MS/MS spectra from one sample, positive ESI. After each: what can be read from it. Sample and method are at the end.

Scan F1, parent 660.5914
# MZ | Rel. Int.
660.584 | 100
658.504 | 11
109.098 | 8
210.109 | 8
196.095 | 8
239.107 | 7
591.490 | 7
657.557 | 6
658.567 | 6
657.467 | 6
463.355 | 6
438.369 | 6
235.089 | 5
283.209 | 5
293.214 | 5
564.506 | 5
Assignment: Ion formula probably C40H79NNaO4+. This ion alone may not settle the call. Observed at 10.5 min.

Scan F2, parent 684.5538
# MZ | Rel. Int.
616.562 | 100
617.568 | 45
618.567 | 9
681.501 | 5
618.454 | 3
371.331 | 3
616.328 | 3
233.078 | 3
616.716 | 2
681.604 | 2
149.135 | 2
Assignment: Likely inorganic or metal-containing ion. Observed at 10.6 min.

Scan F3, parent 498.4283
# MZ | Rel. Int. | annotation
498.426 | 100 | C33H56NO2+ precursor
232.132 | 23 | C14H18NO2+
233.137 | 7 | 
496.412 | 2 | 
234.143 | 1 | 
232.073 | 1 | 
Assignment: Ion formula probably C33H56NO2+. Observed at 10.9 min.

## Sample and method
Source given for the study: animalia
Mass spectrometer: maXis
Preparation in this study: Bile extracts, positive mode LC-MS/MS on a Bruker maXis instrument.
Material: bile
Method: positive mode LC-MS/MS, maXis
Data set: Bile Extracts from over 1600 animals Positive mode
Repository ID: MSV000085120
